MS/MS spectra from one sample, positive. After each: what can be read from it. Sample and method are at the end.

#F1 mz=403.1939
96.996 2
99.941 3
123.042 71 C5H8NaO2+
123.117 6 C9H15+
125.022 3
128.954 32
137.057 52 C6H10NaO2+
138.065 7
151.073 7 C7H12NaO2+
151.095 2
156.152 2
164.921 6
165.051 4 C7H10NaO3+
167.977 3
179.067 8 C8H12NaO3+
179.104 6 C9H16NaO2+
181.084 32 C8H14NaO3+
183.063 28 C7H12NaO4+
195.099 37 C9H16NaO3+
197.078 81 C8H14NaO4+
199.036 4
199.057 3
202.107 21
203.111 7
211.094 33 C9H16NaO4+
213.022 6
237.109 6 C11H18NaO4+
255.042 3
255.120 73 C11H20NaO5+
269.136 8 C12H22NaO5+
271.113 33
297.130 3
311.146 6 C14H24NaO6+ (loss of C3H8O3)
329.157 52
371.166 5 C16H28NaO8+ (loss of CH4O)
403.196 100 C17H32NaO9+ precursor
C17H32NaO9+; most likely C17H32O9 as [M+Na]+. No structure assigned. Confidence 0.76. tR 207 s.

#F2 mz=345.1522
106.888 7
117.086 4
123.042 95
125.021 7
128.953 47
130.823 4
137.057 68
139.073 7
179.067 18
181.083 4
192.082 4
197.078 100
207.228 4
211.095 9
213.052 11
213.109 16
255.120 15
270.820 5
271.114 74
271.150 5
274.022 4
Ranked ion formulas (unconfirmed): C14H26NaO8+ (76% of fragment height). Losses from the precursor: C5H8O4 to 213.109. tR 208 s.

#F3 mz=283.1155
95.086 11 C7H11+
97.065 4 C6H9O+
97.102 5 C7H13+
109.101 9 C8H13+
111.044 4 C6H7O2+
119.049 8 C8H7O+
121.101 6 C9H13+
123.042 9 C5H8NaO2+
123.080 4 C8H11O+
123.117 9 C9H15+
125.020 4 C4H6NaO3+
127.040 3
133.086 32 C6H13O3+
135.118 4 C10H15+
137.061 3 C8H9O2+
140.144 17
150.078 42
151.072 5 C7H12NaO2+
151.081 26
164.930 9
169.050 3 C8H9O4+
184.978 4
195.098 3 C9H16NaO3+ (loss of C3H4O3)
209.078 74 C9H14NaO4+ (loss of C3H6O2)
223.092 4
224.881 5
224.972 4
225.073 8 C9H14NaO5+ (loss of C3H6O)
225.111 3 C12H17O4+ (loss of H3NaO2)
251.088 5 C11H16NaO5+ (loss of CH4O)
252.266 3
260.912 3
265.104 13 C12H18NaO5+ (loss of H2O)
265.135 4
265.224 3
283.114 100 C12H20NaO6+ precursor
C12H20NaO6+; most likely C12H20O6 as [M+Na]+. No structure assigned. Confidence 0.76. tR 208 s.
Possible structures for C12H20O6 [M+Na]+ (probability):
1,2,3-tripropanoylglycerol, CCC(=O)OCC(COC(=O)CC)OC(=O)CC (0.04)
CC1(C)OCC(C2OC3OC(C)(C)OC3C2O)O1 (0.04)
CC1(C)OCC(C2OC(O)C3OC(C)(C)OC32)O1 (0.03)
none of these (0.89)

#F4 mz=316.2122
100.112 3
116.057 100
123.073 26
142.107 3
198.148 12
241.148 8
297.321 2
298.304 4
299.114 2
Ion formula C16H30NO5+; adduct and structure open. This scan alone may not settle the call. Much of the strong signal is not assigned to this ion. tR 231 s.

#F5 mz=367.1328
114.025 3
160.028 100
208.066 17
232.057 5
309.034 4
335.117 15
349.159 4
Ion formula C17H23N2O5S+; adduct and structure open. This scan alone may not settle the call. tR 233 s.

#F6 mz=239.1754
123.117 14 C9H15+
133.086 13
140.143 6 C9H18N+ (loss of C4H5NO2)
151.097 1
166.086 11 C9H12NO2+ (loss of C4H11N)
166.123 2 C10H16NO+ (loss of C3H7NO)
177.112 2
181.085 1
182.154 1 C11H20NO+ (loss of C2H3NO)
195.123 1
222.149 2 C13H20NO2+ (loss of NH3)
222.185 2
239.176 100 C13H23N2O2+ precursor
Tentative composition C13H23N2O2+. Confidence 0.51. tR 233 s.
Possible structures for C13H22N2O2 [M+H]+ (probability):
1-(2,2,6,6-tetramethylpiperidin-4-yl)pyrrolidine-2,5-dione, CC1(C)CC(N2C(=O)CCC2=O)CC(C)(C)N1 (0.18)
1-(2,2,6,6-tetramethylpiperidin-4-yl)pyrrolidine-2,4-dione, CC1(C)CC(N2CC(=O)CC2=O)CC(C)(C)N1 (0.04)
none of these (0.78)

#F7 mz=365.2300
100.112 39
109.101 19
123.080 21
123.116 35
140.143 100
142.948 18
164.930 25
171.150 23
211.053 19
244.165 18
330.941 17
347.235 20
By mass alone: 171.150 C9H19N2O+, 140.143 C9H18N+, 123.116 C9H15+, 109.101 C8H13+, 100.112 C6H14N+. tR 234 s.

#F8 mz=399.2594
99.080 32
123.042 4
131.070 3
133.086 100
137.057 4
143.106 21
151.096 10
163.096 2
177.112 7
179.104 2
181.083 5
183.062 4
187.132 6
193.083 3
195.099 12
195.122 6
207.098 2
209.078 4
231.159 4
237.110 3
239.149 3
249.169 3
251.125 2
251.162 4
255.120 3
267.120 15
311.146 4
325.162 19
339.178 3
Ranked ion formulas (unconfirmed): C19H35N4O5+ (94% of fragment height). tR 243 s.

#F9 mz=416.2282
123.109 6
176.082 2
202.109 30 C9H16NO4+
216.135 100
216.933 4
241.192 3
284.233 4
298.234 6
399.293 5
407.159 4
C20H34NO8+; most likely C20H33NO8 as [M+H]+. No structure assigned. This scan alone may not settle the call. Confidence 0.92. tR 249 s.
Possible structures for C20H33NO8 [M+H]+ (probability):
COC(=O)CCC(=O)OCCN1C(C)(C)CC(OC(=O)CCC(=O)O)CC1(C)C (in silico) (0.16)
none of these (0.84)

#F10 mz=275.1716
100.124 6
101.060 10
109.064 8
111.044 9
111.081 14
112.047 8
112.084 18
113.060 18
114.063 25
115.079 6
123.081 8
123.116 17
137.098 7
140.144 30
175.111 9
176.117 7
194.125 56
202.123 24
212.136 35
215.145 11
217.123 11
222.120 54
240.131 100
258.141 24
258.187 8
By mass alone: 140.144 C9H18N+, 123.116 C9H15+. tR 253 s.

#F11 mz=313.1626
95.047 3
123.042 16 C5H8NaO2+
137.057 3
138.065 10
140.143 3
181.083 100 C8H14NaO3+
183.063 41 C7H12NaO4+
195.099 11 C9H16NaO3+
239.126 3
255.120 12 C11H20NaO5+ (loss of C3H6O)
281.136 2
283.115 3
313.162 62 C14H26NaO6+ precursor
C14H26NaO6+; most likely C14H26O6 as [M+Na]+. No structure assigned. Confidence 0.89. tR 254 s.

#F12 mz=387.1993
95.047 1
105.070 1
123.042 12 C5H8NaO2+
125.021 2
137.057 10 C6H10NaO2+
138.065 4
139.073 2 C6H12NaO2+
152.081 1
165.052 1
171.149 4
179.104 1
181.083 26 C8H14NaO3+
183.063 25 C7H12NaO4+
195.099 35 C9H16NaO3+
197.078 5 C8H14NaO4+
237.109 2 C11H18NaO4+
237.146 1
239.125 8 C11H20NaO4+
253.141 9 C12H22NaO4+
255.120 38 C11H20NaO5+
295.151 2 C14H24NaO5+ (loss of C3H8O3)
297.130 1
313.162 27 C14H26NaO6+ (loss of C3H6O2)
355.173 1
357.152 1
387.199 100 C17H32NaO8+ precursor
C17H32NaO8+; most likely C17H32O8 as [M+Na]+. No structure assigned. Confidence 0.86. tR 255 s.

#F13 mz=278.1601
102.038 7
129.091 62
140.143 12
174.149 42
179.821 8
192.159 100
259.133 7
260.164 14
Ranked ion formulas (unconfirmed): C12H24NO6+ (70% of fragment height). Assuming C12H24NO6+: main product ions: 192.159 C9H22NO3+, 174.149 C9H20NO2+, 140.143 C9H18N+, 129.091 C7H13O2+. Losses from the precursor: C3H2O3 to 192.159. tR 257 s.

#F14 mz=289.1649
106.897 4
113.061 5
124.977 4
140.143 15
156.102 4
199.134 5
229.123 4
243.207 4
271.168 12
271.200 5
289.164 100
By mass alone: 140.143 C9H18N+, 113.061 C6H9O2+. tR 263 s.

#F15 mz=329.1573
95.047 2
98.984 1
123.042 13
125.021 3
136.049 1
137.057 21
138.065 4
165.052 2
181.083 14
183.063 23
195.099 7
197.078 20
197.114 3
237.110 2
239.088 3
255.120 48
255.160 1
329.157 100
Ranked ion formulas (unconfirmed): C14H26NaO7+ (100% of fragment height). tR 264 s.

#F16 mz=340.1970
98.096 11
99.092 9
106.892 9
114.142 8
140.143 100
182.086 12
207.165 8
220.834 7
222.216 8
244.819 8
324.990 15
Tentative composition C14H30NO8+. This ion alone may not settle the call. Confidence 0.76. tR 273 s.

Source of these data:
Species: Homo sapiens
Acquired on: LTQ Orbitrap Velos
Time: 36 h
Material: primary human airway epithelial cells
Extract: MPLEx chloroform/methanol, organic phase
Method: lipidomics, positive mode, LTQ Orbitrap Velos, HSS T3 column
Treatment: mock infection
Title: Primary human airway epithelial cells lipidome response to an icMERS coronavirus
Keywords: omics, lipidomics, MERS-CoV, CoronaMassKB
